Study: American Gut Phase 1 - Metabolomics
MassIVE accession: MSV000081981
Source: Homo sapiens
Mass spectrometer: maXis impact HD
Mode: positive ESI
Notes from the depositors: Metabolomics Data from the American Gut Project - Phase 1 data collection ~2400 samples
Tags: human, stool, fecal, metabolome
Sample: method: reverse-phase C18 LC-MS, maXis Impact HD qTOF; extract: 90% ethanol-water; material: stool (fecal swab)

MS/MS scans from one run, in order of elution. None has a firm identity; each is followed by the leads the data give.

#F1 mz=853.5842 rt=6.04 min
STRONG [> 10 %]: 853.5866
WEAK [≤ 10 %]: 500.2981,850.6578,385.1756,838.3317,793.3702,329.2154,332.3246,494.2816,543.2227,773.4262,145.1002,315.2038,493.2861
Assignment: Best ion formula, uncertain: C42H86NaO15+. This ion alone may not settle the call.

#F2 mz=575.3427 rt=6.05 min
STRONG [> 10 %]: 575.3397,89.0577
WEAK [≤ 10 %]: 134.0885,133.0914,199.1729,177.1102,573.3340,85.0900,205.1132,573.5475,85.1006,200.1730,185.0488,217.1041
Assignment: Fragments with one fitting formula: 85.1006 C6H13+.

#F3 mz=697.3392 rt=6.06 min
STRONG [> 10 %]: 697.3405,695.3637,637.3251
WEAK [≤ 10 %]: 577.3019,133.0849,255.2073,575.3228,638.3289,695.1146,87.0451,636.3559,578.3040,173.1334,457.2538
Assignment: Best ion formula, uncertain: C33H54NaO14+. This scan alone may not settle the call.

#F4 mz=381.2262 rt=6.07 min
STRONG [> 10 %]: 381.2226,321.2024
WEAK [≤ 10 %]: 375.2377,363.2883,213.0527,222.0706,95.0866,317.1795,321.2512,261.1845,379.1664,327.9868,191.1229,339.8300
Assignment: Best ion formula, uncertain: C19H34NaO6+. This scan alone may not settle the call.

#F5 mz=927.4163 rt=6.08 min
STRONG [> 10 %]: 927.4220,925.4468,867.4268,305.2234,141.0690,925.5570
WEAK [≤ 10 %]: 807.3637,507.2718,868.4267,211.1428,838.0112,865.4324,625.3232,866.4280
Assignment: Best ion formula, uncertain: C43H68NaO20+. This scan alone may not settle the call.

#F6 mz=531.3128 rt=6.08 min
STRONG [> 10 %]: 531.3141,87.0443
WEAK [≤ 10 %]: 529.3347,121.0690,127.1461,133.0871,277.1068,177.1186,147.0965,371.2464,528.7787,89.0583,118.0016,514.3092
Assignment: Best ion formula, uncertain: C27H47O10+. This scan alone may not settle the call.

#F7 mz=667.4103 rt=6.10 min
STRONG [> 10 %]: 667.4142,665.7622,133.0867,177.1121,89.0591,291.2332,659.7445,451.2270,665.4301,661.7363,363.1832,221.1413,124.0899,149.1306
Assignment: Fragments with one fitting formula: 89.0591 C4H9O2+.

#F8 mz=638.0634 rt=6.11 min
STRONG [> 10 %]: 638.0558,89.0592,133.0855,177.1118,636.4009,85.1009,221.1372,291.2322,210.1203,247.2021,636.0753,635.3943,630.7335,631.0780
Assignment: Fragments with one fitting formula: 89.0592 C4H9O2+, 85.1009 C6H13+.

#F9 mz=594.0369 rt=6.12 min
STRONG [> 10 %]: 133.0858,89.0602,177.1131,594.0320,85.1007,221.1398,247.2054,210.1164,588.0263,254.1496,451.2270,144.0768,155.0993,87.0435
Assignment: Fragments with one fitting formula: 89.0602 C4H9O2+, 87.0435 C4H7O2+, 85.1007 C6H13+.

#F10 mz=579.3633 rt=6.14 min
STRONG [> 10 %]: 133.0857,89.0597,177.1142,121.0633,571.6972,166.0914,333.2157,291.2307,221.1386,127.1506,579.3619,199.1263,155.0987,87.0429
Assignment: Fragments with one fitting formula: 89.0597 C4H9O2+.

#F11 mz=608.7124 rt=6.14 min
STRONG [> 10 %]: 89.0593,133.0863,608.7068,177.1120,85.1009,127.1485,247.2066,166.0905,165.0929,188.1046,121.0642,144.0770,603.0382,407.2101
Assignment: Fragments with one fitting formula: 133.0863 C6H13O3+, 127.1485 C9H19+, 89.0593 C4H9O2+, 85.1009 C6H13+.

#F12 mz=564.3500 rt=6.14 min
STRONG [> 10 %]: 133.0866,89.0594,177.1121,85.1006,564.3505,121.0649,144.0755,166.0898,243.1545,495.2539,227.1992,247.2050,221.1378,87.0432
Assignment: Fragments with one fitting formula: 144.0755 C5H10N3O2+, 133.0866 C6H13O3+, 121.0649 C8H9O+, 89.0594 C4H9O2+, 87.0432 C4H7O2+, 85.1006 C6H13+.

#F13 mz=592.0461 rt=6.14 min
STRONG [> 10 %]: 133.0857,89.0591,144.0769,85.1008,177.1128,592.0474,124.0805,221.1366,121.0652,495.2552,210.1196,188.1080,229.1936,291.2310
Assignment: Fragments with one fitting formula: 121.0652 C8H9O+, 89.0591 C4H9O2+, 85.1008 C6H13+.

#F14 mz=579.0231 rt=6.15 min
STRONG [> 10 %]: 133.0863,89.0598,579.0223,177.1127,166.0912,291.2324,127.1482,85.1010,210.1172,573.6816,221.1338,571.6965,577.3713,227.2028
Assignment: Fragments with one fitting formula: 133.0863 C6H13O3+, 127.1482 C9H19+, 89.0598 C4H9O2+, 85.1010 C6H13+.

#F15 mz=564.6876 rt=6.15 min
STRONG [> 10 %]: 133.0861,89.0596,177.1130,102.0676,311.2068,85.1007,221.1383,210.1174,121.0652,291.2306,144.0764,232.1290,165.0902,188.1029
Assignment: Fragments with one fitting formula: 133.0861 C6H13O3+, 121.0652 C8H9O+, 89.0596 C4H9O2+, 85.1007 C6H13+.

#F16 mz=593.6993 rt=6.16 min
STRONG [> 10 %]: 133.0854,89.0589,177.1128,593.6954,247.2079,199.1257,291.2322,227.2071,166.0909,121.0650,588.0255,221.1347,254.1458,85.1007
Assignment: Fragments with one fitting formula: 121.0650 C8H9O+, 89.0589 C4H9O2+, 85.1007 C6H13+.

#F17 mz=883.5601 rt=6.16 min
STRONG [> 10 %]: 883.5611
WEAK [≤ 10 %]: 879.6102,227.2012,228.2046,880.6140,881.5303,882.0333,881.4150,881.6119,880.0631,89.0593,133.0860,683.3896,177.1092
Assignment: Best ion formula, uncertain: C42H84NaO17+.

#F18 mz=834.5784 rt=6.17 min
STRONG [> 10 %]: 227.2010 [C14H27O2+],834.5784 [C40H84NO16+ (precursor)],228.2046,89.0599 [C4H9O2+]
WEAK [≤ 10 %]: 133.0859 [C6H13O3+],177.1129 [C8H17O4+],833.0397,832.5496,247.2068,817.5441,271.2270,87.0435,221.1399,818.5495
Assignment: Likely CCCCCCCCCCCC(=O)OCCOCCOCCOCCOCCOCCOCCOCCOCCOCCOCCOCCOCCOCCO or a close isomer (C40H80O16, [M+NH4]+). Class: Fatty Acyls. (p = 0.76).
Possible structures for C40H80O16 [M+NH4]+ (probability): 76% CCCCCCCCCCCC(=O)OCCOCCOCCOCCOCCOCCOCCOCCOCCOCCOCCOCCOCCOCCO; 24% not listed

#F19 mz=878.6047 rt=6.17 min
STRONG [> 10 %]: 227.2010 [C14H27O2+],878.6040 [C42H88NO17+ (precursor)],228.2033,133.0866 [C6H13O3+]
WEAK [≤ 10 %]: 89.0600 [C4H9O2+],177.1121,876.5754,861.5918,229.2078,271.2269,291.2325,131.0704,221.1373,247.2064
Assignment: Likely CCCCCCCCCCCC(=O)OCCOCCOCCOCCOCCOCCOCCOCCOCCOCCOCCOCCOCCOCCOCCO or a close isomer (C42H84O17, [M+NH4]+). Class: Fatty Acyls. (p = 0.76).
Possible structures for C42H84O17 [M+NH4]+ (probability): 76% CCCCCCCCCCCC(=O)OCCOCCOCCOCCOCCOCCOCCOCCOCCOCCOCCOCCOCCOCCOCCO; 24% not listed

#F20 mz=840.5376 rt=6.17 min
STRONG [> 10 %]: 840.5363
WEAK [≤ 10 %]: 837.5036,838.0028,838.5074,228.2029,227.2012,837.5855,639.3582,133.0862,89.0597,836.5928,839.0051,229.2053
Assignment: Fragments with one fitting formula: 133.0862 C6H13O3+, 89.0597 C4H9O2+.

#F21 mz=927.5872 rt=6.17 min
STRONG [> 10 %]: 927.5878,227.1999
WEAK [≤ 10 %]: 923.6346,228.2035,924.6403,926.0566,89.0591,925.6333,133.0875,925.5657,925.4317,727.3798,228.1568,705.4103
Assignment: Best ion formula, uncertain: C44H88NaO18+. This scan alone may not settle the call.

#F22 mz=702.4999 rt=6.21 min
STRONG [> 10 %]: 227.2013 [C14H27O2+],702.5012 [C34H72NO13+ (precursor)],228.2050
WEAK [≤ 10 %]: 685.4725 [C34H69O13+ (loss of NH3)],133.0854 [C6H13O3+],89.0595 [C4H9O2+],686.4763,177.1124,229.2077,507.2793
Assignment: Likely CCCCCCCCCCCC(=O)OCCOCCOCCOCCOCCOCCOCCOCCOCCOCCOCCO or a close isomer (C34H68O13, [M+NH4]+). Class: Fatty Acyls. (p = 0.76).
Possible structures for C34H68O13 [M+NH4]+ (probability): 76% CCCCCCCCCCCC(=O)OCCOCCOCCOCCOCCOCCOCCOCCOCCOCCOCCO; 24% not listed

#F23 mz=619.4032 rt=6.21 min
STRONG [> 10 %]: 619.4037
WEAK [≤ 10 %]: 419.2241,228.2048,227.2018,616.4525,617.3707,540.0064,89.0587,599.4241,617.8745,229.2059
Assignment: [M+Na]+ of C30H60O11; a weak lead is CCCCCCCCCCCC(=O)OCCOCCOCCOCCOCCOCCOCCOCCOCCO or something close to it.

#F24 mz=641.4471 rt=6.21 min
STRONG [> 10 %]: 227.2013 [C14H27O2+],228.2048,641.4490 [C32H65O12+ (precursor)]
WEAK [≤ 10 %]: 133.0860 [C6H13O3+],89.0595 [C4H9O2+],177.1129,359.2803,221.1398,229.2069,639.3851,639.8873
Assignment: Likely CCCCCCCCCCCC(=O)OCCOCCOCCOCCOCCOCCOCCOCCOCCOCCO or a close isomer (C32H64O12, [M+H]+). Class: Fatty Acyls. (p = 0.78).
Possible structures for C32H64O12 [M+H]+ (probability): 78% CCCCCCCCCCCC(=O)OCCOCCOCCOCCOCCOCCOCCOCCOCCOCCO; 22% not listed

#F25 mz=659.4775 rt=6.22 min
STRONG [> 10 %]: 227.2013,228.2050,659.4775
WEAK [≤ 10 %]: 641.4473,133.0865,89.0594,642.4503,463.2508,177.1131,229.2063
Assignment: Fragments with one fitting formula: 133.0865 C6H13O3+, 89.0594 C4H9O2+.

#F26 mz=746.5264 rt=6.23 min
STRONG [> 10 %]: 227.2011 [C14H27O2+],746.5273 [C36H76NO14+ (precursor)],228.2052,133.0862 [C6H13O3+]
WEAK [≤ 10 %]: 89.0598 [C4H9O2+],729.4944 [C36H73O14+ (loss of NH3)],177.1116,271.2295,551.3080,730.5044,744.4985,685.4730,87.0436,103.0393
Assignment: Likely CCCCCCCCCCCC(=O)OCCOCCOCCOCCOCCOCCOCCOCCOCCOCCOCCOCCO or a close isomer (C36H72O14, [M+NH4]+). Class: Fatty Acyls. (p = 0.72).
Possible structures for C36H72O14 [M+NH4]+ (probability): 72% CCCCCCCCCCCC(=O)OCCOCCOCCOCCOCCOCCOCCOCCOCCOCCOCCOCCO; 28% not listed

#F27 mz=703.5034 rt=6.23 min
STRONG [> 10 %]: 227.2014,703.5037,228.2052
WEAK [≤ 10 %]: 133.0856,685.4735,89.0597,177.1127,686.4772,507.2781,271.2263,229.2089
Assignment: Likely formula C34H68O13 ([M+NH4]+, ion C34H72NO13+). What was isolated is the M+1 isotope of that ion. (p = 0.74)

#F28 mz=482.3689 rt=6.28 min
STRONG [> 10 %]: 227.2012 [C14H27O2+],228.2051,465.3426 [C24H49O8+ (loss of NH3)]
WEAK [≤ 10 %]: 482.3692 [C24H52NO8+ (precursor)],466.3459,133.0860,89.0591,229.2088,177.1126,359.2823
Assignment: Likely CCCCCCCCCCCC(=O)OCCOCCOCCOCCOCCOCCO or a close isomer (C24H48O8, [M+NH4]+). Class: Fatty Acyls. (p = 0.77).
Possible structures for C24H48O8 [M+NH4]+ (probability): 77% CCCCCCCCCCCC(=O)OCCOCCOCCOCCOCCOCCO; 23% not listed

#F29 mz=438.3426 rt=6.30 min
STRONG [> 10 %]: 227.2010 [C14H27O2+],228.2049,421.3152 [C22H45O7+ (loss of NH3)]
WEAK [≤ 10 %]: 133.0855,438.3404 [C22H48NO7+ (precursor)],422.3156,89.0601
Assignment: Likely CCCCCCCCCCCC(=O)OCCOCCOCCOCCOCCO or a close isomer (C22H44O7, [M+NH4]+). Class: Fatty Acyls. (p = 0.75).
Possible structures for C22H44O7 [M+NH4]+ (probability): 75% CCCCCCCCCCCC(=O)OCCOCCOCCOCCOCCO; 25% not listed
